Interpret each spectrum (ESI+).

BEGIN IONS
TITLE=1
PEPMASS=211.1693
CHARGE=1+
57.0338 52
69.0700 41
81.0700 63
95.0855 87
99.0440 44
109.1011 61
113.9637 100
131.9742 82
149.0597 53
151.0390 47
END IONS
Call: Likely formula C13H22O2 ([M+H]+, ion C13H23O2+). Observed at 12 s.
Fragment ions: 109.1011: C8H13+ | 99.0440: C5H7O2+ | 95.0855: C7H11+ | 81.0700: C6H9+ | 69.0700: C5H9+ | 57.0338: C3H5O+

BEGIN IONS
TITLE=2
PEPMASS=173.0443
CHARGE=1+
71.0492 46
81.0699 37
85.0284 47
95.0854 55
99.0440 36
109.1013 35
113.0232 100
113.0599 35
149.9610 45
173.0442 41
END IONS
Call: Tentative composition C7H9O5+. Observed at 12 s.
Fragment ions: 173.0442: C7H9O5+ precursor | 113.0232: C5H5O3+ | 99.0440: C5H7O2+ | 85.0284: C4H5O2+ | 71.0492: C4H7O+

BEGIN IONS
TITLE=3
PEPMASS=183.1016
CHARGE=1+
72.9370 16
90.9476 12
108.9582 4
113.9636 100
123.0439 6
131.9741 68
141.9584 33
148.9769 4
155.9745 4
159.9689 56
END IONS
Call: Reads as inorganic or metal-containing ion. Observed at 13 s.

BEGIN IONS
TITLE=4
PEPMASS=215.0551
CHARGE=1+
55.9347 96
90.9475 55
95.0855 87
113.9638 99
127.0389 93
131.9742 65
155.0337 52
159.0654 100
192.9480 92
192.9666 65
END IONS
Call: Ion formula C9H11O6+; adduct and structure open. A better scan would help confirm this. Observed at 13 s.

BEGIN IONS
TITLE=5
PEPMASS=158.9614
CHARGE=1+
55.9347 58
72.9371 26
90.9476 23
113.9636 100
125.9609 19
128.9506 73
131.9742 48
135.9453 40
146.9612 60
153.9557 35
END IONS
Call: Reads as inorganic or metal-containing ion. Observed at 13 s.

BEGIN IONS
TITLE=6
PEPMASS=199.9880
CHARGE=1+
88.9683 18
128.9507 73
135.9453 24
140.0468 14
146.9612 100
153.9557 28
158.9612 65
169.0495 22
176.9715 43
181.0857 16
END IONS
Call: Reads as inorganic or metal-containing ion. Observed at 14 s.

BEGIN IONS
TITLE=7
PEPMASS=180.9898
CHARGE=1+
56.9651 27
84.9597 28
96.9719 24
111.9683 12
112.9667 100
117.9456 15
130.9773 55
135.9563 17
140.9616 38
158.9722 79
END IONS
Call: Reads as inorganic or metal-containing ion. Observed at 14 s.

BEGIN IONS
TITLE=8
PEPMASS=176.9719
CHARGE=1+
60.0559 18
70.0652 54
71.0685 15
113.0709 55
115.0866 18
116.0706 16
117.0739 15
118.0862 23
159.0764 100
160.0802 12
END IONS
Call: Reads as iron adduct ion (FeC3H7NO4+). A better scan would help confirm this. Observed at 14 s.

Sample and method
Source given for the study: built environment
Acquired on: Q Exactive
This injection: setting: teaching building; method: C18 positive ESI Q Exactive Plus; extract: 50% ethanol; surface location: Recycle Container Case; material: wood surface swab
Study: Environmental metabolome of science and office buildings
Keywords: built environment
